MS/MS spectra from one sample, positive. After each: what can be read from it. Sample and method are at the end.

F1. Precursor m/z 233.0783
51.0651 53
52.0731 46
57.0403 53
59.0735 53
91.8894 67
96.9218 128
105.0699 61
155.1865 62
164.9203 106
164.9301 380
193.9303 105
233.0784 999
Reads as inorganic or metal-containing ion. A better scan would help confirm this. It comes off at 216 s.

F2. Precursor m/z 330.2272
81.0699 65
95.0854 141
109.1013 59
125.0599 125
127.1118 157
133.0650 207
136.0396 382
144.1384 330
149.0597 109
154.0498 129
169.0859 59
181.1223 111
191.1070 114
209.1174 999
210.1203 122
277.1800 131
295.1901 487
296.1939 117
Fragment formulas: 295.1901 C17H27O4+, 277.1800 C17H25O3+, 154.0498 C7H8NO3+, 133.0650 C9H9O+, 127.1118 C8H15O+, 95.0854 C7H11+. Best ion formula, uncertain: C17H32NO5+. It comes off at 215 s.

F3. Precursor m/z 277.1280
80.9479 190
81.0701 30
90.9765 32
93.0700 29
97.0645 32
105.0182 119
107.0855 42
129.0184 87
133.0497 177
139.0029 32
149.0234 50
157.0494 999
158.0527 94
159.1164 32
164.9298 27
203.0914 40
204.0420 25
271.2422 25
Fragment formulas: 157.0494 C7H9O4+, 133.0497 C5H9O4+, 105.0182 C3H5O4+. [M+H]+ of C12H20O7, probably Triethyl citrate, CCOC(=O)CC(O)(CC(=O)OCC)C(=O)OCC. It comes off at 218 s.
Structure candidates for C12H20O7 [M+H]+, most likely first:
  Triethyl citrate, CCOC(=O)CC(O)(CC(=O)OCC)C(=O)OCC: 0.84
  other: 0.16

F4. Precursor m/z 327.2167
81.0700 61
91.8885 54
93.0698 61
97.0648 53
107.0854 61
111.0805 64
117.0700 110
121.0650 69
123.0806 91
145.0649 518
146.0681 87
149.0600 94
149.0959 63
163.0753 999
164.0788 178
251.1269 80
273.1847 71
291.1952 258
Main product ions: 291.1952 C18H27O3+, 163.0753 C10H11O2+, 145.0649 C10H9O+, 117.0700 C9H9+. Ion C18H31O5+, likely [M+H]+ of C18H30O5; structure open. It comes off at 211 s.

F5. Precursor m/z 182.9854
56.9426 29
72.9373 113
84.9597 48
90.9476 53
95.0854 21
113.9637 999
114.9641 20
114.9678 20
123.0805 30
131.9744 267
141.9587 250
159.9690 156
Reads as inorganic or metal-containing ion. It comes off at 210 s.

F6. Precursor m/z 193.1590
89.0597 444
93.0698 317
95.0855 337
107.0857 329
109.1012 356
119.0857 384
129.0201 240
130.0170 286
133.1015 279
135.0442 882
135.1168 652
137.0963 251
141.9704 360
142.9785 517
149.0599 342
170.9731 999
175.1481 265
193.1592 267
Assigned ions: 135.1168 C10H15+, 119.0857 C9H11+. Best ion formula, uncertain: C13H21O+. Much of the strong signal is not assigned to this ion. It comes off at 206 s.

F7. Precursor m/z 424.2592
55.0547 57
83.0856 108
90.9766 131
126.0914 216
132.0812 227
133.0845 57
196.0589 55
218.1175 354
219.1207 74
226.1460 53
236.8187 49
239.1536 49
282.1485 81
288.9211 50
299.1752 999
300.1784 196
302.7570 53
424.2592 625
Fragment formulas: 299.1752 C18H23N2O2+, 218.1175 C13H16NO2+. Best ion formula, uncertain: C25H34N3O3+. It comes off at 209 s.

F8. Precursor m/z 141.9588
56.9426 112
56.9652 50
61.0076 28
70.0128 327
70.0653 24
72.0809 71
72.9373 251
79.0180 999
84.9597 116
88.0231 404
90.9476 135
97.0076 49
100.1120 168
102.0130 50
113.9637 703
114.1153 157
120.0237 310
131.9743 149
Reads as iron adduct ion (FeC3H4NO2+). A better scan would help confirm this. It comes off at 211 s.

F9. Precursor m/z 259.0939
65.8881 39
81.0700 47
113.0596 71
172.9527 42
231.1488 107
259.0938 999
Ion formula C13H16NaO4+; adduct and structure open. Another ion of the same compound would help confirm this. It comes off at 210 s.

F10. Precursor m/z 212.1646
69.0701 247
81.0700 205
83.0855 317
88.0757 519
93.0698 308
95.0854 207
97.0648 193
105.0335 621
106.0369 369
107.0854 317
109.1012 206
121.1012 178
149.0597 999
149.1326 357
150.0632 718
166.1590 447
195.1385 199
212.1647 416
Ion formula C12H22NO2+; adduct and structure open. It comes off at 212 s.

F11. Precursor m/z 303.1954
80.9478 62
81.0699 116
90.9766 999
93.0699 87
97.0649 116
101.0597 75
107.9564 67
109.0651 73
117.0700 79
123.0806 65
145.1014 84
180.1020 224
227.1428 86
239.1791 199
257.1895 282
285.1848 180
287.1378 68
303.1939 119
Fragment formulas: 257.1895 C18H25O+, 239.1791 C18H23+. Ion C19H27O3+, likely [M+H]+ of C19H26O3; structure open. Much of the strong signal is not assigned to this ion. It comes off at 214 s.

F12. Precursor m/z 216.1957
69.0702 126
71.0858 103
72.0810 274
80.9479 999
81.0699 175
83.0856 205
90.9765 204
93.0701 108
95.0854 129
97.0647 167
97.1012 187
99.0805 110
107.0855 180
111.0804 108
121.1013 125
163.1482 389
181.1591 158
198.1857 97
Assigned ions: 163.1482 C12H19+, 107.0855 C8H11+, 97.1012 C7H13+, 97.0647 C6H9O+, 83.0856 C6H11+, 81.0699 C6H9+. Ion formula C12H26NO2+; adduct and structure open. It comes off at 216 s.

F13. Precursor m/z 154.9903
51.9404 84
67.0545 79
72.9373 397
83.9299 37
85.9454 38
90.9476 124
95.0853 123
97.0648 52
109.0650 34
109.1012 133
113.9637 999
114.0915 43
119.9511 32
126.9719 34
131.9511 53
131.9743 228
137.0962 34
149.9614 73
Reads as iron adduct ion (FeC4H7N2O+). It comes off at 214 s.

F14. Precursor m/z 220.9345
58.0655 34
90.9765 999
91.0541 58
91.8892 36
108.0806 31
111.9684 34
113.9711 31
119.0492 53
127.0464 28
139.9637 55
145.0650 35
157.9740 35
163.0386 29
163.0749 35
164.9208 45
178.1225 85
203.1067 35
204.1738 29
Reads as inorganic or metal-containing ion. It comes off at 215 s.

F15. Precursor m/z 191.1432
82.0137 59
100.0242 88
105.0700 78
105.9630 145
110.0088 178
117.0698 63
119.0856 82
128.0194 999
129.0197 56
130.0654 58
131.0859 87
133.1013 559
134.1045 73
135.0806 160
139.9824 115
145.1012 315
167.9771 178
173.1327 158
Fragments: 145.1012 C11H13+, 133.1013 C10H13+. Ion formula C13H19O+; adduct and structure open. Much of the strong signal is not assigned to this ion. It comes off at 212 s.

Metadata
Organism or sample type: Homo sapiens
MS platform: Q Exactive
This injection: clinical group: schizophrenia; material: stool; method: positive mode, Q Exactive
Study: Schizophrenia and aging study
